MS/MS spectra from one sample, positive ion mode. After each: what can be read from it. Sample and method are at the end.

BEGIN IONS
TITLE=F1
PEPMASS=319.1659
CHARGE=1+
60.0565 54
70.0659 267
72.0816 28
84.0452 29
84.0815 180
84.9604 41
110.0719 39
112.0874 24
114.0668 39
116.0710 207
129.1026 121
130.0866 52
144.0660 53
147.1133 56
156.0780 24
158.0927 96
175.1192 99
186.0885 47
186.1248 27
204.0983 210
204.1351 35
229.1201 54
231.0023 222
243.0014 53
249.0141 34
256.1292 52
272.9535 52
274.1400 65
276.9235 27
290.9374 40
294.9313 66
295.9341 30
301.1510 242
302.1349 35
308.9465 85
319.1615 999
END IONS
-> Small ions: 158.0927 C6H12N3O2+, 147.1133 C6H15N2O2+, 144.0660 C6H10NO3+, 130.0866 C6H12NO2+, 129.1026 C6H13N2O+, 116.0710 C5H10NO2+, 84.0815 C5H10N+, 70.0659 C4H8N+. Commonly read as 84.0815 (lysine or pipecolate immonium), 70.0659 (proline immonium), though other structures fit. tR 19 s.

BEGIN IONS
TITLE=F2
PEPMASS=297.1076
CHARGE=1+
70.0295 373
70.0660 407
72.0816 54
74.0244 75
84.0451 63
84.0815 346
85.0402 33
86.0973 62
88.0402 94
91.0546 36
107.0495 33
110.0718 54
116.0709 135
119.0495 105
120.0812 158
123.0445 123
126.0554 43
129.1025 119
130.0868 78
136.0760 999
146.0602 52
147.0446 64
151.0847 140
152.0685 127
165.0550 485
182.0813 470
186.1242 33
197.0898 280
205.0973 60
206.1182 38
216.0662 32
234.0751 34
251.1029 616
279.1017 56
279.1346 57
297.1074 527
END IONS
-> Neutral losses: CH2O2 to 251.1029. Candidate ion formulas, none certain: C13H17N2O6+ (score 0.79, explains 100%). The first would be C13H16N2O6 as [M+H]+. If C13H17N2O6+: assigned ions: 251.1029 C12H15N2O4+, 182.0813 C9H12NO3+, 165.0550 C9H9O3+, 136.0760 C8H10NO+. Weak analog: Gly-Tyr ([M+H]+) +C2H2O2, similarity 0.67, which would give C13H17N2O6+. tR 28 s.

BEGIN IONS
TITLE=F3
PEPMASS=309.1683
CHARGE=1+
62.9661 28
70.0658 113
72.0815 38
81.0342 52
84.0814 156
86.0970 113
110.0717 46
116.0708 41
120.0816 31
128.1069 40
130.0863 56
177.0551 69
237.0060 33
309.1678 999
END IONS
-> Small ions: 120.0816 C8H10N+, 116.0708 C5H10NO2+, 110.0717 C5H8N3+, 86.0970 C5H12N+, 84.0814 C5H10N+, 81.0342 C5H5O+, 72.0815 C4H10N+, 70.0658 C4H8N+. Commonly read as 120.0816 (phenylalanine immonium), 110.0717 (histidine immonium), 86.0970 (leucine or isoleucine immonium), though other structures fit. tR 133 s.

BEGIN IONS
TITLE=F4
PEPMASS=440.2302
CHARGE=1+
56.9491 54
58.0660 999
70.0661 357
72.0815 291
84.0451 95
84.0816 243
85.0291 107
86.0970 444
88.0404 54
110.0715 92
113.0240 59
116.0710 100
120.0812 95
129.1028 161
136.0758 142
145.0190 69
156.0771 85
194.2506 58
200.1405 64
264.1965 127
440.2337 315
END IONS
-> Small ions: 129.1028 C6H13N2O+, 120.0812 C8H10N+, 116.0710 C5H10NO2+, 86.0970 C5H12N+, 85.0291 C4H5O2+, 84.0816 C5H10N+, 72.0815 C4H10N+, 70.0661 C4H8N+. Commonly read as 86.0970 (leucine or isoleucine immonium), 84.0816 (lysine or pipecolate immonium), 70.0661 (proline immonium), though other structures fit. tR 147 s.

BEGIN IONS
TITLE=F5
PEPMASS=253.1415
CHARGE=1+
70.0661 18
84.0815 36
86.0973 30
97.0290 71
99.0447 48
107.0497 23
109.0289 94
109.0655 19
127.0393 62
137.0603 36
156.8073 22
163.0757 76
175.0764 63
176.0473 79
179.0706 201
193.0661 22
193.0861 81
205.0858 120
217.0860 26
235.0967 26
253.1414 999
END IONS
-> Small ions: 99.0447 C5H7O2+, 86.0973 C5H12N+, 84.0815 C5H10N+. Commonly read as 84.0815 (lysine or pipecolate immonium), though other structures fit. tR 151 s.

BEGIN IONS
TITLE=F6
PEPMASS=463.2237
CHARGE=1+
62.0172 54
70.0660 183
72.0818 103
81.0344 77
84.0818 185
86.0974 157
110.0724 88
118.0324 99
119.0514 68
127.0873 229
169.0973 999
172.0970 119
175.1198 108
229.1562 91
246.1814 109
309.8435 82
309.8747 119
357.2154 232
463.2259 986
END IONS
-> Small ions: 127.0873 C6H11N2O+, 86.0974 C5H12N+, 81.0344 C5H5O+, 70.0660 C4H8N+. Commonly read as 86.0974 (leucine or isoleucine immonium), 70.0660 (proline immonium), though other structures fit. tR 34 s.

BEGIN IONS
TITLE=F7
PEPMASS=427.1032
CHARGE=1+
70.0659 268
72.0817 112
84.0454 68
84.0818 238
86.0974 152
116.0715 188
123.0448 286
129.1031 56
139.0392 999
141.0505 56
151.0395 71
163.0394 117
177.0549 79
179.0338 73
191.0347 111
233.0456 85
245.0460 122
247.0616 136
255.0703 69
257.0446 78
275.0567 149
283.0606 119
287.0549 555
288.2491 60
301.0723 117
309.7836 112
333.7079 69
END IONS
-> Small ions: 139.0392 C7H7O3+, 129.1031 C6H13N2O+, 123.0448 C7H7O2+, 116.0715 C5H10NO2+, 86.0974 C5H12N+, 84.0818 C5H10N+, 72.0817 C4H10N+, 70.0659 C4H8N+. Commonly read as 86.0974 (leucine or isoleucine immonium), 84.0818 (lysine or pipecolate immonium), 70.0659 (proline immonium), though other structures fit. tR 127 s.

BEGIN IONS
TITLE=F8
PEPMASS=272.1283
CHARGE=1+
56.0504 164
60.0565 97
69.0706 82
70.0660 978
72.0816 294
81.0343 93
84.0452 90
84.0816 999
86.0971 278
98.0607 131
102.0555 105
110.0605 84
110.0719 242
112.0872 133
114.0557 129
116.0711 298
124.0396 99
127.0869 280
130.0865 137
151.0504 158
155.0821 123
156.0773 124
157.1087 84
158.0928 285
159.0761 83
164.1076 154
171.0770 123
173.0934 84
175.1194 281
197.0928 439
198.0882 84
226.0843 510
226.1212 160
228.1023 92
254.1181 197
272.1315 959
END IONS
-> Neutral losses: H2O to 254.1181. Small ions: 164.1076 C10H14NO+, 127.0869 C6H11N2O+, 110.0719 C5H8N3+, 86.0971 C5H12N+, 84.0816 C5H10N+, 72.0816 C4H10N+, 70.0660 C4H8N+, 56.0504 C3H6N+. Commonly read as 110.0719 (histidine immonium), 86.0971 (leucine or isoleucine immonium), 84.0816 (lysine or pipecolate immonium), though other structures fit. tR 28 s.

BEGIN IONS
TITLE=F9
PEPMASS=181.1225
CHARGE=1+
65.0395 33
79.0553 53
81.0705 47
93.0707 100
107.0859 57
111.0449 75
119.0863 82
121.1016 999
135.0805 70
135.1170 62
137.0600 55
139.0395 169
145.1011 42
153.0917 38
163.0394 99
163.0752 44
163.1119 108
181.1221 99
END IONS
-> Neutral losses: H2O to 163.1119, C2H4O2 to 121.1016. Ion C11H17O2+, likely [M+H]+ of C11H16O2; structure open. tR 152 s.

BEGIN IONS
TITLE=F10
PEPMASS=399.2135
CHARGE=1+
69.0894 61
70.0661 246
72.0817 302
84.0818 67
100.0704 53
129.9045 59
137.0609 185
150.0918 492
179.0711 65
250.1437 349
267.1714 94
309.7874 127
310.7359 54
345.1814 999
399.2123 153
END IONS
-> Small ions: 150.0918 C9H12NO+, 137.0609 C8H9O2+, 84.0818 C5H10N+, 72.0817 C4H10N+. Candidate ion formulas, none certain: C19H31N2O7+ (score 0.20, explains 69%). tR 65 s.

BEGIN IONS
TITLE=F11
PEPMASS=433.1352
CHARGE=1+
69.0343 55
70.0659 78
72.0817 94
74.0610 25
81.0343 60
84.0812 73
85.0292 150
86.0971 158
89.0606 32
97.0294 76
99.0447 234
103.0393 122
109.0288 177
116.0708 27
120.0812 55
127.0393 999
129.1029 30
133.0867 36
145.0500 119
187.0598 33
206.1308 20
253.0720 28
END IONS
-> Neutral losses: C12H20O10 to 109.0288. Small ions: 127.0393 C6H7O3+, 109.0288 C6H5O2+, 103.0393 C4H7O3+, 99.0447 C5H7O2+, 86.0971 C5H12N+, 85.0292 C4H5O2+, 72.0817 C4H10N+, 70.0659 C4H8N+. Commonly read as 86.0971 (leucine or isoleucine immonium), though other structures fit. Candidate ion formulas, none certain: C19H21N4O8+ (score 0.29, explains 100%). tR 152 s.

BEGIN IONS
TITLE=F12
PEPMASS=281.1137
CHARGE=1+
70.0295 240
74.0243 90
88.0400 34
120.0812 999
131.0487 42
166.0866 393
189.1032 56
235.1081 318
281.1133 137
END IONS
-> Neutral losses: CH2O2 to 235.1081. Fragment formulas: 235.1081 C12H15N2O3+, 166.0866 C9H12NO2+, 120.0812 C8H10N+. [M+H]+ of C13H16N2O5; best candidate, uncertain: beta-aspartyl-phenylalanine, NC(CC(=O)NC(Cc1ccccc1)C(=O)O)C(=O)O. tR 54 s.
Ranked candidates for C13H16N2O5 [M+H]+: beta-aspartyl-phenylalanine, NC(CC(=O)NC(Cc1ccccc1)C(=O)O)C(=O)O: 0.62 | Asp-Phe, NC(CC(=O)O)C(=O)NC(Cc1ccccc1)C(=O)O: 0.05 | other: 0.33

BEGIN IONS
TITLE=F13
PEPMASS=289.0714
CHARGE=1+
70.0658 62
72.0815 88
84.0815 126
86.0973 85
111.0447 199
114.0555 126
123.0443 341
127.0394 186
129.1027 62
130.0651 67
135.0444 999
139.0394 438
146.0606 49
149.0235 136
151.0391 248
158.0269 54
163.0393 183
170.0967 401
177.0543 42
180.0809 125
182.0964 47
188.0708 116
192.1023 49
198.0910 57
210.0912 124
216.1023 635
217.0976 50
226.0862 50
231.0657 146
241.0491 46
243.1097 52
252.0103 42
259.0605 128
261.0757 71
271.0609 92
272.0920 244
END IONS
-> Neutral losses: CH2O to 259.0605. Small ions: 139.0394 C7H7O3+, 127.0394 C6H7O3+, 123.0443 C7H7O2+, 114.0555 C5H8NO2+, 111.0447 C6H7O2+, 86.0973 C5H12N+, 84.0815 C5H10N+, 72.0815 C4H10N+. Candidate ion formulas, none certain: C13H15ClN2NaO2+ (score 0.09, explains 78%). tR 127 s.

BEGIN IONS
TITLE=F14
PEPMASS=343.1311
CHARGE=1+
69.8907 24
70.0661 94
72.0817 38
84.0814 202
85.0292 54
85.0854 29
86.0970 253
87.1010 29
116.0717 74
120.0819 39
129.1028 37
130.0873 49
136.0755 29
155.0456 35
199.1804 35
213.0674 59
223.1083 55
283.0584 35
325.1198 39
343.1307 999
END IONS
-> Small ions: 130.0873 C6H12NO2+, 129.1028 C6H13N2O+, 120.0819 C8H10N+, 116.0717 C5H10NO2+, 86.0970 C5H12N+, 85.0292 C4H5O2+, 84.0814 C5H10N+, 72.0817 C4H10N+. Commonly read as 120.0819 (phenylalanine immonium), 86.0970 (leucine or isoleucine immonium), 84.0814 (lysine or pipecolate immonium), though other structures fit. tR 141 s.

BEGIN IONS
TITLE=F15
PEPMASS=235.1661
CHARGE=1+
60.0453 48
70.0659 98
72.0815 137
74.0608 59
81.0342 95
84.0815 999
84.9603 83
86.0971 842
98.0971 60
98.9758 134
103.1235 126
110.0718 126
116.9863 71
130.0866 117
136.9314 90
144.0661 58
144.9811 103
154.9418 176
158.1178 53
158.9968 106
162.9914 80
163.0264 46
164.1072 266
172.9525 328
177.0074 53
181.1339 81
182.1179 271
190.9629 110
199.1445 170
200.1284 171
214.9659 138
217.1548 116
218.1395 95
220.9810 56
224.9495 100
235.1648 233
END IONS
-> Neutral losses: 2 H2O to 199.1445, C5H8O4 to 103.1235. Ion C10H23N2O4+, likely [M+H]+ of C10H22N2O4; structure open. tR 20 s.
Ranked candidates for C10H22N2O4 [M+H]+: 1-(5-aminopentylamino)-3,4,5-trihydroxypentan-2-one, NCCCCCNCC(=O)C(O)C(O)CO: 0.30 | other: 0.70

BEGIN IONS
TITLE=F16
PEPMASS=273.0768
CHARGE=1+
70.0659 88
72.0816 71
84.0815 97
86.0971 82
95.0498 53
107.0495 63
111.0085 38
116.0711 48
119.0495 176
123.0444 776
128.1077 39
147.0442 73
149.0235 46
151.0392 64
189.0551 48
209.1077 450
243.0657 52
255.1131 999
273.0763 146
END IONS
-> Small ions: 123.0444 C7H7O2+, 107.0495 C7H7O+, 95.0498 C6H7O+, 86.0971 C5H12N+, 84.0815 C5H10N+, 72.0816 C4H10N+, 70.0659 C4H8N+. tR 136 s.

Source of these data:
Organism: Homo sapiens
Mass spectrometer: Q Exactive
Extract: methanol-water (1:1)
Clinical group: rheumatoid arthritis
Method: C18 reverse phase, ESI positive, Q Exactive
Material: feces
Treatment: anti-inflammatory diet
Time: visit T1
Study: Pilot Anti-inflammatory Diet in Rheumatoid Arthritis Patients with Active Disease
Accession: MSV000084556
